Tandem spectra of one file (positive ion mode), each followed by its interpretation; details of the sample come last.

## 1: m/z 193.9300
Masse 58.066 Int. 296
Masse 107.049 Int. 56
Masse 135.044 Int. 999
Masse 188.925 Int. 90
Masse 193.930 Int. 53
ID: Formula: undetermined. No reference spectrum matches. Observed at 105 s.

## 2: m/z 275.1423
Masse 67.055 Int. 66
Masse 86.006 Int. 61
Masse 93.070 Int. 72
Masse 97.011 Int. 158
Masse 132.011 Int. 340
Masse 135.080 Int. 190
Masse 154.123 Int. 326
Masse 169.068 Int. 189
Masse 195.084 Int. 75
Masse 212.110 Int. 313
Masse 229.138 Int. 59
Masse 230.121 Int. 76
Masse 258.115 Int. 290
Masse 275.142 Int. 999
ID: Likely formula C12H22N2O3S ([M+H]+, ion C12H23N2O3S+). Estimated probability 0.81. Observed at 133 s.
Assigned peaks: 275.142 = C12H23N2O3S+ (precursor); 258.115 = C12H20NO3S+ loss of NH3; 230.121 = C11H20NO2S+ loss of CH3NO; 212.110 = C11H18NOS+ loss of CH5NO2; 195.084 = C11H15OS+ loss of CH8N2O2; 169.068 = C9H13OS+; 154.123 = C9H16NO+; 135.080 = C9H11O+; 132.011 = C4H6NO2S+; 97.011 = C5H5S+; 93.070 = C7H9+; 86.006 = C3H4NS+; 67.055 = C5H7+
Possible structures for C12H22N2O3S [M+H]+ (probability): 0.13 NC(=O)CCCCCCCC1NC(C(=O)O)CS1 (in silico); 0.87 something else

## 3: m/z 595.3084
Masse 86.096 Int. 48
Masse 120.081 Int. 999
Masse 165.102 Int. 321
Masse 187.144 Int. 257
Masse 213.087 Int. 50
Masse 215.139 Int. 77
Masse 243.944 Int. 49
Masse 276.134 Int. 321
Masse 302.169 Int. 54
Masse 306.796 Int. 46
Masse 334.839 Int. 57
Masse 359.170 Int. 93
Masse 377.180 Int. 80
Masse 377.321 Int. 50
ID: Ion formula probably C27H43N6O9+. Estimated probability 0.63. Observed at 149 s.
Assigned peaks: 377.180 = C17H29O9+; 359.170 = C17H27O8+; 276.134 = C14H18N3O3+; 215.139 = C10H19N2O3+; 187.144 = C9H19N2O2+; 165.102 = C9H13N2O+; 120.081 = C8H10N+; 86.096 = C5H12N+

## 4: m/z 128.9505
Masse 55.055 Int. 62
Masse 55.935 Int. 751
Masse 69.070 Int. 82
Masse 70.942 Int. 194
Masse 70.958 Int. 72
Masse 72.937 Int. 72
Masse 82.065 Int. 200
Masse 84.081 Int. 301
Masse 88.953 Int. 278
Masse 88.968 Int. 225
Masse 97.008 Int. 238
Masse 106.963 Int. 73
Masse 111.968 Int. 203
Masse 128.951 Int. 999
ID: Probably not a sample metabolite as such: iron adduct ion, FeC2H3NO2+. Estimated probability 0.97. Observed at 157 s.

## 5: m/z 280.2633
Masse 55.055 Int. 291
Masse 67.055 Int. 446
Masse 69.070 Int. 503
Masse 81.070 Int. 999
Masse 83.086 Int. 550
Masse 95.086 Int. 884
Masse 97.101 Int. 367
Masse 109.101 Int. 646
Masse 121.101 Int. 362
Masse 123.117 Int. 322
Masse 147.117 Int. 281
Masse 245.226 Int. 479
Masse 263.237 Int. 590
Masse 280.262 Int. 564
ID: Composition C18H34NO+; not identified further. Estimated probability 1.00. Observed at 392 s.
Assigned peaks: 280.262 = C18H34NO+ (precursor); 263.237 = C18H31O+ loss of NH3; 245.226 = C18H29+ loss of H2O + NH3; 147.117 = C11H15+; 123.117 = C9H15+; 121.101 = C9H13+; 109.101 = C8H13+; 97.101 = C7H13+; 95.086 = C7H11+; 83.086 = C6H11+; 81.070 = C6H9+; 69.070 = C5H9+; 67.055 = C5H7+; 55.055 = C4H7+

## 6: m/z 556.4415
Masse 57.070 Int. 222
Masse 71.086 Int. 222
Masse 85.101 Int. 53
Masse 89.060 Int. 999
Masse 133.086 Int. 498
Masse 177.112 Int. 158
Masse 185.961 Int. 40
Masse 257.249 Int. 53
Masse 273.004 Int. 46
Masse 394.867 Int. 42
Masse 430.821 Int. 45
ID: [M+NH4]+ of C28H58O9; probably Octaethylene glycol monododecyl ether, CCCCCCCCCCCCOCCOCCOCCOCCOCCOCCOCCOCCO or a near isomer. Likely class: Organooxygen compounds. Estimated probability 0.73. Observed at 425 s.
Assigned peaks: 177.112 = C8H17O4+; 133.086 = C6H13O3+; 89.060 = C4H9O2+; 85.101 = C6H13+; 71.086 = C5H11+; 57.070 = C4H9+
Possible structures for C28H58O9 [M+NH4]+ (probability): 0.73 Octaethylene glycol monododecyl ether, CCCCCCCCCCCCOCCOCCOCCOCCOCCOCCOCCOCCO; 0.27 something else

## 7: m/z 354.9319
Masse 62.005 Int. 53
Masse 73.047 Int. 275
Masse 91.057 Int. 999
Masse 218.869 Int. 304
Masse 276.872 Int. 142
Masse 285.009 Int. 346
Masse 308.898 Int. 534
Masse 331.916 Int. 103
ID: Likely inorganic or metal-containing ion. Estimated probability 0.80. Observed at 457 s.

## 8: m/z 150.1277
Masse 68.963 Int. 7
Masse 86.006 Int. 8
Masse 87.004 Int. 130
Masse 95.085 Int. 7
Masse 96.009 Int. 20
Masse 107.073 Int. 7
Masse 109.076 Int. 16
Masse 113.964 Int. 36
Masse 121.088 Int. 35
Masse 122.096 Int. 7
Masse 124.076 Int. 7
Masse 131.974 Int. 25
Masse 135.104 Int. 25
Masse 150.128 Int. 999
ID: Composition C10H16N+; not identified further. Observed at 504 s.

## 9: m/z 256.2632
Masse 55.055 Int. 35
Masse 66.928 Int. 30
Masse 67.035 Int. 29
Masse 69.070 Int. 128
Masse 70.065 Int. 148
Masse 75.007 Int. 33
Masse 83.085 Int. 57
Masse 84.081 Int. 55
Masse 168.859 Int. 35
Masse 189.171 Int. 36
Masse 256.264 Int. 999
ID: Likely formula C16H33NO ([M+H]+, ion C16H34NO+). Estimated probability 0.81. Observed at 513 s.
Assigned peaks: 256.264 = C16H34NO+ (precursor); 84.081 = C5H10N+; 83.085 = C6H11+; 70.065 = C4H8N+; 69.070 = C5H9+; 55.055 = C4H7+

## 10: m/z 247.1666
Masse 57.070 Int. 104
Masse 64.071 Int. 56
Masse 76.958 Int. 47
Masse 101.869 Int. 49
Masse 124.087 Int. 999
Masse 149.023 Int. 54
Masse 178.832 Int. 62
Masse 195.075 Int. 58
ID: Possibly a dimer of the ion at 124.087. Fragments with one fitting formula: 124.087 C6H10N3+, 57.070 C4H9+. Candidate ion formulas, none certain: C12H19N6+ (49% of fragment height). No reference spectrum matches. Observed at 520 s.

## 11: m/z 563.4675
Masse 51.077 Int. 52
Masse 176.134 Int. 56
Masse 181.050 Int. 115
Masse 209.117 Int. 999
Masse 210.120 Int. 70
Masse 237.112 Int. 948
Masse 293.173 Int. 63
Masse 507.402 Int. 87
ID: Ion formula probably C35H63O5+. Estimated probability 0.52. Observed at 626 s.
Assigned peaks: 237.112 = C13H17O4+; 209.117 = C12H17O3+; 181.050 = C9H9O4+

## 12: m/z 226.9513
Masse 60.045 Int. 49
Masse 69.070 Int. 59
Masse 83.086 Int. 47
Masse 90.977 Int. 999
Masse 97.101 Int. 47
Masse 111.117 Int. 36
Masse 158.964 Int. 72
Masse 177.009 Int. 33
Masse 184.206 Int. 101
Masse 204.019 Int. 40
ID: Probably not a sample metabolite as such: salt cluster ion, C3HO4F3Na3+. Estimated probability 0.97. Observed at 708 s.

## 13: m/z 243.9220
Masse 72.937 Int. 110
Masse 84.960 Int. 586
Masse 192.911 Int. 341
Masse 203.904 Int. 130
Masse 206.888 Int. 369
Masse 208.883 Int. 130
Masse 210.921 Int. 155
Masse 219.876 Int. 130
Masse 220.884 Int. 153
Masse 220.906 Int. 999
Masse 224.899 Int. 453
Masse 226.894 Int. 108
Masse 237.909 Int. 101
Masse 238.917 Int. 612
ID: Likely inorganic or metal-containing ion. Estimated probability 0.80. Observed at 720 s.

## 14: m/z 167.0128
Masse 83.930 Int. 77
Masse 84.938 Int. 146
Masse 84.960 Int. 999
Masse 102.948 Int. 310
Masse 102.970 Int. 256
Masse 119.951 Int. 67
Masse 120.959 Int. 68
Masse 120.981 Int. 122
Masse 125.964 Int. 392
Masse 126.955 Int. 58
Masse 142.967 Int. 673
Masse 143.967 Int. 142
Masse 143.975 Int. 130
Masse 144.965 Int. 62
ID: Likely inorganic or metal-containing ion. Estimated probability 0.80. Observed at 720 s.

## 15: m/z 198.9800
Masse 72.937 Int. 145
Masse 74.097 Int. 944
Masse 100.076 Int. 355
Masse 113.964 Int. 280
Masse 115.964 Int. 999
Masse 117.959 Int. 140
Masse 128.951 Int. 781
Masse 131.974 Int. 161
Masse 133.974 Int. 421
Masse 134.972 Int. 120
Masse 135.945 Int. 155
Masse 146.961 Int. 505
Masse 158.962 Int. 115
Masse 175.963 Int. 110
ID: Likely inorganic or metal-containing ion. Estimated probability 0.65. Observed at 726 s.

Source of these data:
Species: Rattus norvegicus
Acquired on: Q Exactive
Preparation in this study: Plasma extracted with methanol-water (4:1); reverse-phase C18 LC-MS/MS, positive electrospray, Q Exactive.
Sample metadata: latitude and longitude as deposited: 40.10 N, 102.50 W; extract: methanol-water (4:1); time: day 60; treatment: prebiotic diet; strain: Sprague-Dawley; method: C18 reverse phase, positive mode, Q Exactive; material: blood plasma; light cycle: normal light-dark
Study: ONR Primary - Rat - plasma
